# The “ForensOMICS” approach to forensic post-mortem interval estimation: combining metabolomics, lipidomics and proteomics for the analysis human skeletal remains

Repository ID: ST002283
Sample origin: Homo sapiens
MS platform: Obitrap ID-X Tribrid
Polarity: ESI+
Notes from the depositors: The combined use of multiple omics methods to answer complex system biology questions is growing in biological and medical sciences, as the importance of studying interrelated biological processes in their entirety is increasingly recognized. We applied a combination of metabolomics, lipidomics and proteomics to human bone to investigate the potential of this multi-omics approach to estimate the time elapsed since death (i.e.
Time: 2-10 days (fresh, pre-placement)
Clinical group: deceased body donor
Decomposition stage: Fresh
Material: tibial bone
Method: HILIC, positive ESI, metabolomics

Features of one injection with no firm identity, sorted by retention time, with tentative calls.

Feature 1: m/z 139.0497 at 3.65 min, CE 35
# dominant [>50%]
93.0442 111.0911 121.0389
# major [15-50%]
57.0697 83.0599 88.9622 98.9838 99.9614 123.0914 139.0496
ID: Tentatively Urocanic acid, O=C(O)C=Cc1cnc[nH]1 (C6H6N2O2, [M+H]+). (p = 0.61) The spectrum may be mixed.
Candidates for C6H6N2O2 [M+H]+, with the chance of each: Urocanic acid, O=C(O)C=Cc1cnc[nH]1 (61%); 4-aminonicotinic acid, Nc1ccncc1C(=O)O (4%); Nicoxamat, O=C(NO)c1cccnc1 (3%); something else (32%)
Peak assignments: 83.0599 C4H7N2+ (C2O2 lost); 93.0442 C5H5N2+ (CH2O2 lost); 121.0389 C6H5N2O+ (H2O lost); 139.0496 C6H7N2O2+ (precursor)

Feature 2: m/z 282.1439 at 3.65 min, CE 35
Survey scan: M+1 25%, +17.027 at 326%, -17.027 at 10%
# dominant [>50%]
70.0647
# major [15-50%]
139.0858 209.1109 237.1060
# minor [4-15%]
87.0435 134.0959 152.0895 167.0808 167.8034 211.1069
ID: Tentative composition C13H20N3O4+. (p = 0.76).
Peak assignments: 70.0647 C4H8N+; 87.0435 C4H7O2+ (C9H13N3O2 lost); 134.0959 C9H12N+ (C4H8N2O4 lost); 139.0858 C7H11N2O+ (C6H9NO3 lost); 167.0808 C8H11N2O2+ (C5H9NO2 lost); 211.1069 C10H15N2O3+ (C3H5NO lost)

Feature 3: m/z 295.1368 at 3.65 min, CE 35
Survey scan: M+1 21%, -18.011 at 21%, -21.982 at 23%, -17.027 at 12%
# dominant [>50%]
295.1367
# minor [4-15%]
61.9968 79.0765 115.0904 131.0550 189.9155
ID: The ion is C11H20N4NaO4+. This ion alone may not settle the call.

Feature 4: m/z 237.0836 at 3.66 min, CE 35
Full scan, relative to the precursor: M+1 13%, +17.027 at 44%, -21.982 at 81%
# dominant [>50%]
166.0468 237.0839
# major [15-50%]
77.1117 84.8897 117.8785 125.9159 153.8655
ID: Tentative composition C9H14N2NaO4+. A better scan would help confirm this.

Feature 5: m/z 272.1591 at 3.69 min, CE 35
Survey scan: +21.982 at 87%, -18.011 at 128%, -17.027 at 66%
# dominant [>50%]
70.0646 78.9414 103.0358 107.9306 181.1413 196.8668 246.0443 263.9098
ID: Tentative composition C12H22N3O4+. A better scan would help confirm this. Some main peaks are unassigned, so the spectrum may be mixed.

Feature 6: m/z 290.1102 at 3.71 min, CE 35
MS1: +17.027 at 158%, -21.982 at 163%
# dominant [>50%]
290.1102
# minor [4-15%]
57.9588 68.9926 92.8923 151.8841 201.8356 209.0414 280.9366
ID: The ion is C12H17N3NaO4+. This ion alone may not settle the call.

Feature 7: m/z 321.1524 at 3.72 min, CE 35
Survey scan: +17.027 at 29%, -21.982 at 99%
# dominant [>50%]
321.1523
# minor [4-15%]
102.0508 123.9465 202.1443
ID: The ion is C13H22N4NaO4+. This ion alone may not settle the call.

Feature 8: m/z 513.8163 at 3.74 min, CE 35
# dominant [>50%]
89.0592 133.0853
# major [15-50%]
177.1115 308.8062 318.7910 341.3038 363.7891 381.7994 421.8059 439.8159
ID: Likely inorganic or metal-containing ion. (p = 0.80) The spectrum may be mixed.

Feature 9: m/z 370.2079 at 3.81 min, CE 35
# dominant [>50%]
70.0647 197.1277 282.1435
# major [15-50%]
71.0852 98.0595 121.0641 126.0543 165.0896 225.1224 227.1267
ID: Formula: undetermined. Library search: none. The spectrum may be mixed.

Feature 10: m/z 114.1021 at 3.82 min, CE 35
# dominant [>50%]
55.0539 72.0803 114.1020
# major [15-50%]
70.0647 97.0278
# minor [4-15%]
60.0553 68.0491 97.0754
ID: Candidate ion formulas, none certain: C5H12N3+ (89% of fragment height). Top candidate: [M+H]+ of C5H11N3. Under C5H12N3+: fragment formulas: 97.0754 C5H9N2+, 72.0803 C4H10N+, 70.0647 C4H8N+, 68.0491 C4H6N+, 55.0539 C4H7+. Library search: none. The spectrum may be mixed.

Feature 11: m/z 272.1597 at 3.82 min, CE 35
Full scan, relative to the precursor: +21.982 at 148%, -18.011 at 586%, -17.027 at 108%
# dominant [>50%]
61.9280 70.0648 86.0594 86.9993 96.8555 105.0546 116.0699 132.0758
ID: Tentative composition C12H22N3O4+. This ion alone may not settle the call. (p = 0.73).
Peak assignments: 70.0648 C4H8N+; 86.0594 C4H8NO+ (C8H14N2O3 lost); 105.0546 C4H9O3+ (C8H13N3O lost); 116.0699 C5H10NO2+ (C7H12N2O2 lost); 132.0758 C4H10N3O2+ (C8H12O2 lost)

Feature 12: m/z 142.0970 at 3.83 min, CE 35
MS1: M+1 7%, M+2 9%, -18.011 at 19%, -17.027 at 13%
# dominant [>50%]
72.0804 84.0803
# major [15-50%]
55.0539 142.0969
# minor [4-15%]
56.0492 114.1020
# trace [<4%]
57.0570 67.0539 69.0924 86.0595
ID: Likely formula C6H11N3O ([M+H]+, ion C6H12N3O+). (p = 0.88).
Candidates for C6H11N3O [M+H]+, with the chance of each: 2-amino-4-propan-2-yl-1,4-dihydroimidazol-5-one, CC(C)C1N=C(N)NC1=O (4%); 2-amino-4-propyl-1,4-dihydroimidazol-5-one, CCCC1N=C(N)NC1=O (3%); 4-amino-5-ethyl-5-methyl-1H-imidazol-2-one, CCC1(C)NC(=O)N=C1N (3%); 2-amino-4-ethyl-4-methyl-1H-imidazol-5-one, CCC1(C)N=C(N)NC1=O (3%); something else (87%)
Peak assignments: 55.0539 C4H7+ (C2H5N3O lost); 56.0492 C3H6N+ (C3H6N2O lost); 72.0804 C4H10N+ (C2H2N2O lost); 84.0803 C5H10N+ (CH2N2O lost); 114.1020 C5H12N3+ (CO lost); 142.0969 C6H12N3O+ (precursor)

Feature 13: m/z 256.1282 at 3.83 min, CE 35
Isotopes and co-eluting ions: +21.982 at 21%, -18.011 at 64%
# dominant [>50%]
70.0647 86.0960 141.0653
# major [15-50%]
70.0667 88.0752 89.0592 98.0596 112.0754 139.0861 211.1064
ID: Likely formula C11H17N3O4 ([M+H]+, ion C11H18N3O4+). (p = 0.85).
Peak assignments: 70.0647 C4H8N+ (C7H10N2O4 lost); 86.0960 C5H12N+ (C6H6N2O4 lost); 88.0752 C4H10NO+ (C7H8N2O3 lost); 89.0592 C4H9O2+ (C7H9N3O2 lost); 98.0596 C5H8NO+ (C6H10N2O3 lost); 112.0754 C6H10NO+ (C5H8N2O3 lost); 139.0861 C7H11N2O+ (C4H7NO3 lost); 141.0653 C6H9N2O2+ (C5H9NO2 lost); 211.1064 C10H15N2O3+ (CH3NO lost)

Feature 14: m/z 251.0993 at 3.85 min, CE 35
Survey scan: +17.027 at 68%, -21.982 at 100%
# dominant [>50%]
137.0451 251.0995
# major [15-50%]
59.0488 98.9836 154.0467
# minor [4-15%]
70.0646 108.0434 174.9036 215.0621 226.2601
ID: The ion is C10H16N2NaO4+. This ion alone may not settle the call.

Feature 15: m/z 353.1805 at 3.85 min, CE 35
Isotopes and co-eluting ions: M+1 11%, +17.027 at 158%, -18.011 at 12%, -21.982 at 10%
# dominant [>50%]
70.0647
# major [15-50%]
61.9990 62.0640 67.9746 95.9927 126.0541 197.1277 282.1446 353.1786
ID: Candidate ion formulas, none certain: C16H25N4O5+ (71% of fragment height). Top candidate: [M+H]+ of C16H24N4O5. Under C16H25N4O5+: fragment formulas: 197.1277 C10H17N2O2+, 126.0541 C6H8NO2+, 70.0647 C4H8N+. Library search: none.

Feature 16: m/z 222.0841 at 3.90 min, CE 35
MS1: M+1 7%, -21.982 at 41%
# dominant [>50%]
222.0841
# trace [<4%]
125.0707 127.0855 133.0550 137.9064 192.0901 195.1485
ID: The ion is C8H13N3NaO3+. This ion alone may not settle the call.

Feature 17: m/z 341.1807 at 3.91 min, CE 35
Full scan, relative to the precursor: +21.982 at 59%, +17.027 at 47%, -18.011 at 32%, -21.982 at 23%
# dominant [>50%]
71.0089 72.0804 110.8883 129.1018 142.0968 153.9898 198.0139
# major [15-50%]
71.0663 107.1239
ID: Tentative composition C15H25N4O5+. This ion alone may not settle the call. (p = 0.76).
Peak assignments: 72.0804 C4H10N+; 129.1018 C6H13N2O+; 142.0968 C6H12N3O+ (C9H13NO4 lost); 198.0139 C6H4N3O5+ (C9H21N lost)

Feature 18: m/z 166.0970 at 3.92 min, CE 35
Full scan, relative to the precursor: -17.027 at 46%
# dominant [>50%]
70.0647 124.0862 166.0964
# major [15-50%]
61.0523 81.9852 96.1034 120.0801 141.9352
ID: Likely formula C8H11N3O ([M+H]+, ion C8H12N3O+). (p = 0.86).
Peak assignments: 70.0647 C4H8N+ (C4H4N2O lost); 124.0862 C6H10N3+ (C2H2O lost); 166.0964 C8H12N3O+ (precursor)

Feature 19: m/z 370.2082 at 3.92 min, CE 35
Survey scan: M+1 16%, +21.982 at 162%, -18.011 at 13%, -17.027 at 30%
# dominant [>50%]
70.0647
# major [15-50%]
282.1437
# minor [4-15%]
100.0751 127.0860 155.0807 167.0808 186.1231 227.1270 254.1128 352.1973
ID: Formula: undetermined. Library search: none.

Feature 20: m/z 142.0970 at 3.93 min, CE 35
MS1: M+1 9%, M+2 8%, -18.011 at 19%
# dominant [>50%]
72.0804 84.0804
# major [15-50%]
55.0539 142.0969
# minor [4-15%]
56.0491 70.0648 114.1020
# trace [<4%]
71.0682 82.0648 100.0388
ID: Likely formula C6H11N3O ([M+H]+, ion C6H12N3O+). (p = 0.87).
Candidates for C6H11N3O [M+H]+, with the chance of each: 2-amino-4-propan-2-yl-1,4-dihydroimidazol-5-one, CC(C)C1N=C(N)NC1=O (4%); 2-amino-4-propyl-1,4-dihydroimidazol-5-one, CCCC1N=C(N)NC1=O (3%); 4-amino-5-ethyl-5-methyl-1H-imidazol-2-one, CCC1(C)NC(=O)N=C1N (3%); 2-amino-4-ethyl-4-methyl-1H-imidazol-5-one, CCC1(C)N=C(N)NC1=O (3%); something else (87%)
Peak assignments: 55.0539 C4H7+ (C2H5N3O lost); 56.0491 C3H6N+ (C3H6N2O lost); 70.0648 C4H8N+ (C2H4N2O lost); 72.0804 C4H10N+ (C2H2N2O lost); 84.0804 C5H10N+ (CH2N2O lost); 114.1020 C5H12N3+ (CO lost); 142.0969 C6H12N3O+ (precursor)

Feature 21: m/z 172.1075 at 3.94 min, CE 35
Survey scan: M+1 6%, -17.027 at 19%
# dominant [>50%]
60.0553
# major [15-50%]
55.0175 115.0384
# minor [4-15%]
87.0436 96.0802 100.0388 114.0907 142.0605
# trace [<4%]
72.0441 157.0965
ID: Likely formula C7H13N3O2 ([M+H]+, ion C7H14N3O2+). (p = 0.75).
Peak assignments: 55.0175 C3H3O+ (C4H11N3O lost); 87.0436 C4H7O2+ (C3H7N3 lost); 96.0802 C6H10N+ (CH4N2O2 lost); 100.0388 C4H6NO2+ (C3H8N2 lost); 114.0907 C6H12NO+ (CH2N2O lost); 142.0605 C5H8N3O2+ (C2H6 lost)

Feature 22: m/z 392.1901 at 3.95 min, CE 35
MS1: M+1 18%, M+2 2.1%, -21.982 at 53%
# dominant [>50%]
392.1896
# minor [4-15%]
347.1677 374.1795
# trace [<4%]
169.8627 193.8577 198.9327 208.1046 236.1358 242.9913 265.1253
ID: Tentative composition C16H27N5NaO5+. (p = 0.67).
Peak assignments: 208.1046 C8H15N3NaO2+ (C8H12N2O3 lost); 236.1358 C10H19N3NaO2+ (C6H8N2O3 lost); 265.1253 C10H18N4NaO3+ (C6H9NO2 lost); 347.1677 C15H24N4NaO4+ (CH3NO lost); 392.1896 C16H27N5NaO5+ (precursor)

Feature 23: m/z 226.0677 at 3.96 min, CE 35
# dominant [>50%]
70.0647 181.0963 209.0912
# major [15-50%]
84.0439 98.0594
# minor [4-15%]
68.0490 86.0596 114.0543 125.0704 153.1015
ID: Formula: undetermined. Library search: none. The spectrum may be mixed.

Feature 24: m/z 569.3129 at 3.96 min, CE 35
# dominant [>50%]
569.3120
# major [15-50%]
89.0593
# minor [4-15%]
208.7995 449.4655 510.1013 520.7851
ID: Tentative composition C24H50NaO13+. A better scan would help confirm this.

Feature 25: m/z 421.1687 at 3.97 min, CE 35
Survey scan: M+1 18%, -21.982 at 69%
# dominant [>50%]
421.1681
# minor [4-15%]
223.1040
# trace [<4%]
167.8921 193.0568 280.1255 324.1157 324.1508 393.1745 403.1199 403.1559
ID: Likely formula C17H26N4O7 ([M+Na]+, ion C17H26N4NaO7+). This ion alone may not settle the call. (p = 0.72).
Peak assignments: 193.0568 C7H10N2NaO3+; 223.1040 C9H16N2NaO3+ (C8H10N2O4 lost); 280.1255 C11H19N3NaO4+ (C6H7NO3 lost); 324.1157 C12H19N3NaO6+ (C5H7NO lost); 324.1508 C13H23N3NaO5+ (C4H3NO2 lost); 403.1559 C17H24N4NaO6+ (H2O lost); 421.1681 C17H26N4NaO7+ (precursor)

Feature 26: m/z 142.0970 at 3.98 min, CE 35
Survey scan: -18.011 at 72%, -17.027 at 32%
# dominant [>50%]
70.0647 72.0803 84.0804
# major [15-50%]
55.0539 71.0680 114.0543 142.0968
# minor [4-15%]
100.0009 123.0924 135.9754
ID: Likely formula C6H11N3O ([M+H]+, ion C6H12N3O+). A better scan would help confirm this. (p = 0.73).
Candidates for C6H11N3O [M+H]+, with the chance of each: 1-oxa-2,8,10-triazaspiro[4.5]dec-2-ene, C1=NOC2(C1)CCNCN2 (25%); 2-(dimethylamino)-1H-pyrimidin-2-ol, CN(C)C1(O)N=CC=CN1 (4%); something else (71%)
Peak assignments: 55.0539 C4H7+ (C2H5N3O lost); 70.0647 C4H8N+ (C2H4N2O lost); 72.0803 C4H10N+ (C2H2N2O lost); 84.0804 C5H10N+ (CH2N2O lost); 142.0968 C6H12N3O+ (precursor)

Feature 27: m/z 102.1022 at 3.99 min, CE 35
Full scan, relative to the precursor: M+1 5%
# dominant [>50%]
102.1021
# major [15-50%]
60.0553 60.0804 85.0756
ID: Tentatively 2-propylguanidine, CCCN=C(N)N (C4H11N3, [M+H]+). (p = 0.53).
Candidates for C4H11N3 [M+H]+, with the chance of each: 2-propylguanidine, CCCN=C(N)N (53%); something else (47%)
Peak assignments: 60.0804 C3H10N+ (CH2N2 lost); 85.0756 C4H9N2+ (NH3 lost); 102.1021 C4H12N3+ (precursor)

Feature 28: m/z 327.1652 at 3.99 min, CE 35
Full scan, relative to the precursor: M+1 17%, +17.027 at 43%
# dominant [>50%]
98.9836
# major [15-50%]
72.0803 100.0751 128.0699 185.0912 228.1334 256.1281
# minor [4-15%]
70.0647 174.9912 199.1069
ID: Formula: undetermined. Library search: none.

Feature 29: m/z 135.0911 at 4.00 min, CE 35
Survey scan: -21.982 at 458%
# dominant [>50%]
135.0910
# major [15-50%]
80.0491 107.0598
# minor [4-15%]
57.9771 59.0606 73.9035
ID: Likely formula C8H10N2 ([M+H]+, ion C8H11N2+). (p = 0.85).
Candidates for C8H10N2 [M+H]+, with the chance of each: 6,7-Dihydro-5-methyl-5H-cyclopenta[b]pyrazine, CC1CCc2nccnc21 (34%); something else (66%)
Peak assignments: 59.0606 C2H7N2+ (C6H4 lost); 80.0491 C5H6N+ (C3H5N lost); 107.0598 C6H7N2+ (C2H4 lost); 135.0910 C8H11N2+ (precursor)

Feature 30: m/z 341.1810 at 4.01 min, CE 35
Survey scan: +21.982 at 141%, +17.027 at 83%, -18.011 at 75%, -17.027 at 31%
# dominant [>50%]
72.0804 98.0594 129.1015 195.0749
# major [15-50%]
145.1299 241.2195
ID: Tentative composition C15H25N4O5+. This ion alone may not settle the call. (p = 0.73).
Peak assignments: 72.0804 C4H10N+; 98.0594 C5H8NO+; 129.1015 C6H13N2O+; 195.0749 C9H11N2O3+ (C6H14N2O2 lost)

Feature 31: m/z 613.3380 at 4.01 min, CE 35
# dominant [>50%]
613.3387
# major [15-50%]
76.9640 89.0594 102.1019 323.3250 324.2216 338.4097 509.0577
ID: Tentative composition C26H54NaO14+. A better scan would help confirm this.

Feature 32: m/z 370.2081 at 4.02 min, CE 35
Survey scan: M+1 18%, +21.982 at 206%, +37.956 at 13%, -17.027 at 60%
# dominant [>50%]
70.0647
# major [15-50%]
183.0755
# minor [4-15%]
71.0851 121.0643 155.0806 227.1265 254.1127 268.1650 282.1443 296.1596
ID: Formula: undetermined. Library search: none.

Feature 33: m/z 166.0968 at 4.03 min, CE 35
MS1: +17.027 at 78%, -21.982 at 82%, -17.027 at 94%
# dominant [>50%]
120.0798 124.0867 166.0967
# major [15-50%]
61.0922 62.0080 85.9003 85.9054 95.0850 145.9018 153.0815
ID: The ion is C8H12N3O+. A better scan would help confirm this.

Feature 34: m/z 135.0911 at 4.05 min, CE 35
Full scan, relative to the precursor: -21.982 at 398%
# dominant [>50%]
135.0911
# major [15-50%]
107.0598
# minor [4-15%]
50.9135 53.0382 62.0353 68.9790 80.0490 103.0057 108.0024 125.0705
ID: Likely formula C8H10N2 ([M+H]+, ion C8H11N2+).
